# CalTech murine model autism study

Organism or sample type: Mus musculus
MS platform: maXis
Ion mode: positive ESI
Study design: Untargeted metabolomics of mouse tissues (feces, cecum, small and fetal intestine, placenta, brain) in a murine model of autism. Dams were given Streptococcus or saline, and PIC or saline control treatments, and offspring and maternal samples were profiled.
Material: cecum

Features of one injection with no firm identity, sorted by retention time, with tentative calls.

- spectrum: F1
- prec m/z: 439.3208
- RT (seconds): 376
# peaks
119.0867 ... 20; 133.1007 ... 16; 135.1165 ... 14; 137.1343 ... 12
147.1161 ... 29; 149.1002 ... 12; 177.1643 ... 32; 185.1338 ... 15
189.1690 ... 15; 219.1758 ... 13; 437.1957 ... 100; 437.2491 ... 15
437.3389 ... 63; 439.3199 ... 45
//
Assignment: Ion formula probably C29H43O3+.

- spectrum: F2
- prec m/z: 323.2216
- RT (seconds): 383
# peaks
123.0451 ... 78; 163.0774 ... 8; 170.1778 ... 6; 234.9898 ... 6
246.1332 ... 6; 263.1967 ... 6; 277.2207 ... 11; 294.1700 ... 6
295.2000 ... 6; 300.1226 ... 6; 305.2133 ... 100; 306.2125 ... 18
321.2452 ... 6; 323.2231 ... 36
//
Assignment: Likely formula C19H30O4 ([M+H]+, ion C19H31O4+).

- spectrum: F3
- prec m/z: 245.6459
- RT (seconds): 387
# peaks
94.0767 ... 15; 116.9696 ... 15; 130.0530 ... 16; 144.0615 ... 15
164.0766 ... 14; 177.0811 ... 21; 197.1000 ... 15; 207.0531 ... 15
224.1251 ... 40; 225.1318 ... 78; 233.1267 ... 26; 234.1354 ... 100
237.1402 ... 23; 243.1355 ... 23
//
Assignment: No confident match or formula.

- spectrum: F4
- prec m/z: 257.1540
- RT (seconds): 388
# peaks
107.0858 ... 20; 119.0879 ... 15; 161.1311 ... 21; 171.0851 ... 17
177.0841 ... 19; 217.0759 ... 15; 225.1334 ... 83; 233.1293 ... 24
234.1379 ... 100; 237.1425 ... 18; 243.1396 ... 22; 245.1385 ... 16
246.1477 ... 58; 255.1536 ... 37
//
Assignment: Small ions: 107.0858 C8H11+.

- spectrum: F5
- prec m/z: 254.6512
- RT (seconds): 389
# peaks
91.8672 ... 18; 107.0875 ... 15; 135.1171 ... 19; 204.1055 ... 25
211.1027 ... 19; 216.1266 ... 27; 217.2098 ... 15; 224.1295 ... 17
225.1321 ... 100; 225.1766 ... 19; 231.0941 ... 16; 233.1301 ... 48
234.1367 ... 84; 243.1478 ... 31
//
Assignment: Not annotated.

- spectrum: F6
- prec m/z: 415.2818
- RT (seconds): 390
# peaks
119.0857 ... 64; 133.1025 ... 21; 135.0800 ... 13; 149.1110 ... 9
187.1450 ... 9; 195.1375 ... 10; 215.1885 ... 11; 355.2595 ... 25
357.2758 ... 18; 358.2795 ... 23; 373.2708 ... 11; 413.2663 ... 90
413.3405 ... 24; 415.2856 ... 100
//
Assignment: Neutral losses: C2H2O to 373.2708, C2H4O2 to 355.2595. Small ions: 119.0857 C9H11+.

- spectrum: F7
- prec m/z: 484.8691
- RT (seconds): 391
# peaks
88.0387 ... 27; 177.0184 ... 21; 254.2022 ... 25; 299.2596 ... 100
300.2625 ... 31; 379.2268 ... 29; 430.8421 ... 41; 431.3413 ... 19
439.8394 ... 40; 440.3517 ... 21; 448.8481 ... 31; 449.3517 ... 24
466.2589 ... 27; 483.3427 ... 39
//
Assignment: Neutral losses: 2 H2O to 448.8481. Small ions: 88.0387 C3H6NO2+.

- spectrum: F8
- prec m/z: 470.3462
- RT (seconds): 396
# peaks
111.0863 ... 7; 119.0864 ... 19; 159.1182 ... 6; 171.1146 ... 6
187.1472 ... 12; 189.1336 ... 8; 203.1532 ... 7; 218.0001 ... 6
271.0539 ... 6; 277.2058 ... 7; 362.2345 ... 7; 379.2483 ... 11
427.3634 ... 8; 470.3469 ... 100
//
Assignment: Ion formula probably C26H48NO6+. This scan alone may not settle the call.

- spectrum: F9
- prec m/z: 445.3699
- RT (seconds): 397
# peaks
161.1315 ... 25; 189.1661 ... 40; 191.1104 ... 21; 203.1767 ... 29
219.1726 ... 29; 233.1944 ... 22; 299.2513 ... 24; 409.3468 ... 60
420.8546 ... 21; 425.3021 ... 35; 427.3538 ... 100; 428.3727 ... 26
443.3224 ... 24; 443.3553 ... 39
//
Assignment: Ion formula probably C29H49O3+. Another ion of the same compound would help confirm this. Much of the strong signal is not assigned to this ion.

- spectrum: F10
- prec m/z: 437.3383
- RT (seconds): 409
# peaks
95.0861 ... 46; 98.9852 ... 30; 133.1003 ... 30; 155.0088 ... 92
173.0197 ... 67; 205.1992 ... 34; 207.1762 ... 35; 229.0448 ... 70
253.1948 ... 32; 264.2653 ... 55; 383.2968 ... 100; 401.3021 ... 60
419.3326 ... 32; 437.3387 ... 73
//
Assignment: Ion formula probably C30H45O2+. This scan alone may not settle the call.

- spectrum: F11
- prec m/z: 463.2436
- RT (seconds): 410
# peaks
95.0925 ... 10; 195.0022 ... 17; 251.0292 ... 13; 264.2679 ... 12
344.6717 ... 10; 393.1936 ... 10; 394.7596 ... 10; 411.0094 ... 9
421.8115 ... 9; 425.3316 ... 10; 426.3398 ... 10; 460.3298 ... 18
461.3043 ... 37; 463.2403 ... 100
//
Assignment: Ion formula probably C20H41NaO8P+. Another ion of the same compound would help confirm this.

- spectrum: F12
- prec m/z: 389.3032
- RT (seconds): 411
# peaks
107.0894 ... 9; 131.0055 ... 8; 144.0930 ... 8; 147.1223 ... 8
161.1371 ... 29; 199.1370 ... 8; 217.1607 ... 11; 243.1682 ... 9
247.1791 ... 9; 289.2135 ... 15 (C19H29O2+); 330.1427 ... 11; 339.2535 ... 11
371.2922 ... 100 (C25H39O2+ (loss of H2O)); 372.2903 ... 15
//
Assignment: Ion formula probably C25H41O3+. Estimated probability 0.84.

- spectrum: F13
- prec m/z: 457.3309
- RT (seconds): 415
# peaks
149.0957 ... 17 (C10H13O+); 175.1472 ... 9 (C13H19+); 177.1650 ... 10; 187.1477 ... 7 (C14H19+)
189.1638 ... 8 (C14H21+); 193.1567 ... 7 (C13H21O+); 233.1539 ... 7 (C15H21O2+); 393.3127 ... 15 (C28H41O+ (loss of CH2O2 + H2O))
411.3246 ... 40 (C28H43O2+ (loss of CH2O2)); 412.3271 ... 11; 421.3094 ... 10 (C29H41O2+ (loss of 2 H2O)); 439.3203 ... 33 (C29H43O3+ (loss of H2O))
440.3272 ... 8; 457.3318 ... 100 (C29H45O4+ precursor)
//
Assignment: Likely formula C29H44O4 ([M+H]+, ion C29H45O4+). Estimated probability 0.80.

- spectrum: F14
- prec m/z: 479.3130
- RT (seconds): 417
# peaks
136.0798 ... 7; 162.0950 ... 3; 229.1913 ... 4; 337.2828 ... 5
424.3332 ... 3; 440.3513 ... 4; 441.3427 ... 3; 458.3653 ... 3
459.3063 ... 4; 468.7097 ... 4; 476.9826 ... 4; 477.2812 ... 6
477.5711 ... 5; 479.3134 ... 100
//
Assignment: Composition C29H44NaO4+; not identified further. Another ion of the same compound would help confirm this.

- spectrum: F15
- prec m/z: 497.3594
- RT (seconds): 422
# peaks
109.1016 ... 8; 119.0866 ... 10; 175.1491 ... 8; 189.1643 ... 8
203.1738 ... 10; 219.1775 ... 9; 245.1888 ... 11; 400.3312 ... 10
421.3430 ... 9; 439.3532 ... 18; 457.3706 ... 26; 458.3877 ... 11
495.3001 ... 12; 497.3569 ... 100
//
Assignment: Small ions: 119.0866 C9H11+, 109.1016 C8H13+.

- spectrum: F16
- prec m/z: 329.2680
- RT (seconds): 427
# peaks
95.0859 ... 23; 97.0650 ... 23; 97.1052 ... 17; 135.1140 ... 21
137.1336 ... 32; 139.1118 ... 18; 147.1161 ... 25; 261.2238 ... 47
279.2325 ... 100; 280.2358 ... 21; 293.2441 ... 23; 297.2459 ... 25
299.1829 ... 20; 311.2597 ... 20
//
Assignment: Composition C19H37O4+; not identified further.

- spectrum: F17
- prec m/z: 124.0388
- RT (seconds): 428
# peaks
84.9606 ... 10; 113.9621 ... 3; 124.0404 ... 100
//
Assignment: Ion formula probably C6H6NO2+. This scan alone may not settle the call.

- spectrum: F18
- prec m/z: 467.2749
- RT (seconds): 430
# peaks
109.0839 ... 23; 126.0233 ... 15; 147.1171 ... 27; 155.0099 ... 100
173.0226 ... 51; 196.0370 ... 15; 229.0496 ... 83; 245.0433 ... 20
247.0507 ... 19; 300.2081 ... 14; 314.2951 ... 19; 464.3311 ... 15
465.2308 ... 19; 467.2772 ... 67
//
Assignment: Small ions: 147.1171 C11H15+.

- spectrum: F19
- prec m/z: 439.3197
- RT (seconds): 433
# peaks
109.1010 ... 25 (C8H13+); 121.1024 ... 48; 175.1473 ... 25 (C13H19+); 177.1637 ... 33 (C13H21+)
189.1573 ... 26; 191.1789 ... 26 (C14H23+); 201.1639 ... 36 (C15H21+); 203.1795 ... 50 (C15H23+)
217.1596 ... 35 (C15H21O+); 263.1631 ... 31 (C16H23O3+); 421.3110 ... 26 (C29H41O2+ (loss of H2O)); 423.3255 ... 26
425.3393 ... 29; 439.3231 ... 100 (C29H43O3+ precursor)
//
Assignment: Ion formula probably C29H43O3+. This scan alone may not settle the call. Estimated probability 0.82.

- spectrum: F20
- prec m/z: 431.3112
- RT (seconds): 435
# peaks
106.0506 ... 40 (C3H8NO3+); 145.0597 ... 74 (C5H9N2O3+); 163.0756 ... 21 (C10H11O2+); 187.1471 ... 18 (C14H19+)
251.2375 ... 21 (C17H31O+); 273.2218 ... 34 (C19H29O+); 280.2640 ... 17 (C18H34NO+); 281.2593 ... 17 (C17H33N2O+)
326.2688 ... 100 (C19H36NO3+); 327.2766 ... 24; 397.3098 ... 25; 413.2980 ... 92 (C22H41N2O5+ (loss of H2O))
415.3174 ... 43; 431.3132 ... 61 (C22H43N2O6+ precursor)
//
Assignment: Ion formula probably C22H43N2O6+. Estimated probability 0.84.

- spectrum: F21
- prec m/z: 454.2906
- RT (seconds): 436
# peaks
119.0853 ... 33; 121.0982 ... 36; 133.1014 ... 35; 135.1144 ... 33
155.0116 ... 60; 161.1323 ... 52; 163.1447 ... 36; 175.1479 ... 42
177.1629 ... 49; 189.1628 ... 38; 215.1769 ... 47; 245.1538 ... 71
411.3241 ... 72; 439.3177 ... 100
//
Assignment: Ion formula probably C21H45NO7P+. This scan alone may not settle the call.

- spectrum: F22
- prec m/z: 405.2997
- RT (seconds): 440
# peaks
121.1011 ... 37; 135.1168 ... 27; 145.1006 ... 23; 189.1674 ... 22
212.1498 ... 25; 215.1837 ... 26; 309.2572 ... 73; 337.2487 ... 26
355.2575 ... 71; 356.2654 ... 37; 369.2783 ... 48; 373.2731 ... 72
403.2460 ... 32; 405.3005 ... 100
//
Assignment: [M+H]+ of C25H40O4; a weak lead is methyl (3alpha)-3-hydroxy-12-oxocholan-24-oate, COC(=O)CCC(C)C1CCC2C3CCC4CC(O)CCC4(C)C3CC(=O)C12C or something close to it. Much of the strong signal is not assigned to this ion.

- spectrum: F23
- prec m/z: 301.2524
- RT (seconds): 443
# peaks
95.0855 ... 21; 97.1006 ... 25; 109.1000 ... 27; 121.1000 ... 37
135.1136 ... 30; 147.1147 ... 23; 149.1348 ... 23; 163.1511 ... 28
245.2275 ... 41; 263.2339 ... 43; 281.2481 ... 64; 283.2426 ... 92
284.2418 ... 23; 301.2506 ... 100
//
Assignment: Likely formula C21H32O ([M+H]+, ion C21H33O+).

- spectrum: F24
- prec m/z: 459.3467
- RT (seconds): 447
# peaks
145.1017 ... 28 (C11H13+); 149.1317 ... 24 (C11H17+); 173.1298 ... 25; 175.1501 ... 21
177.1632 ... 77 (C13H21+); 187.1497 ... 57; 189.1631 ... 19 (C14H21+); 201.1661 ... 23
233.1529 ... 49 (C15H21O2+); 247.1692 ... 61 (C16H23O2+); 423.3239 ... 54 (C29H43O2+ (loss of 2 H2O)); 441.3362 ... 100 (C29H45O3+ (loss of H2O))
442.3383 ... 41; 459.3466 ... 60 (C29H47O4+ precursor)
//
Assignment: Likely formula C29H46O4 ([M+H]+, ion C29H47O4+). Likely class: Prenol lipids. Estimated probability 0.82.

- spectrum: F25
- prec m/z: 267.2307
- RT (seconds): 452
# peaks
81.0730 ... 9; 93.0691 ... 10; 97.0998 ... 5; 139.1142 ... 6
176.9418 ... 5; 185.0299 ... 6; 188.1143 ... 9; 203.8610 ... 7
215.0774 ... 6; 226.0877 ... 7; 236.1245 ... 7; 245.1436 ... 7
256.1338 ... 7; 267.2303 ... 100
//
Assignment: Ion formula probably C17H31O2+.

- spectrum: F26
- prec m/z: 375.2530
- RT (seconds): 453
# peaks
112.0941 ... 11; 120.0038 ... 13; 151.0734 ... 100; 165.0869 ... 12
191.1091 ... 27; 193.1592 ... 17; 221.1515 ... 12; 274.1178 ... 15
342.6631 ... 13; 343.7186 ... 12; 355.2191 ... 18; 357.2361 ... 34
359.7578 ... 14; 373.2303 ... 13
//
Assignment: Ion formula probably C23H35O4+. Much of the strong signal is not assigned to this ion.

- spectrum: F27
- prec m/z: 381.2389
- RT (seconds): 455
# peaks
111.1124 ... 6; 113.0000 ... 29 (CH6O4P+); 123.1200 ... 7; 169.0253 ... 100 (C4H10O5P+)
212.2160 ... 6; 213.1223 ... 6; 265.0259 ... 7; 267.2527 ... 6
269.2418 ... 10; 311.1541 ... 6; 321.2514 ... 7; 341.0172 ... 6
379.2130 ... 6; 381.2409 ... 13 (C18H38O6P+ precursor)
//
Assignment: Ion formula probably C18H38O6P+. Estimated probability 0.60.
Structure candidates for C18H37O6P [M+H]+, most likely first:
C=CCOCC(COCCCCCCCCCCC)OCP(=O)(O)O: 11%
none of these: 89%

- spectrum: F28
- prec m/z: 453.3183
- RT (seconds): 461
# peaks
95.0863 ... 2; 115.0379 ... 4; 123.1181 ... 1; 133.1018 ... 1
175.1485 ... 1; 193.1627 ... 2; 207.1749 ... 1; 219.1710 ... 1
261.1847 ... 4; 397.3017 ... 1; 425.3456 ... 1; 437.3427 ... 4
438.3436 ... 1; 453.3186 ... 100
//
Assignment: Ion formula probably C24H46NaO6+. Another ion of the same compound would help confirm this.

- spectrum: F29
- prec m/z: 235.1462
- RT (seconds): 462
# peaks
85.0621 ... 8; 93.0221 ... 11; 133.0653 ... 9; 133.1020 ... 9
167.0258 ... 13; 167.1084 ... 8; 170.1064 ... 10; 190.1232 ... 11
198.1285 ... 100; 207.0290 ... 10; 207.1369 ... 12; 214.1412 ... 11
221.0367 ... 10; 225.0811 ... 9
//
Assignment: Neutral losses: CH3NO to 190.1232. Small ions: 133.1020 C10H13+.
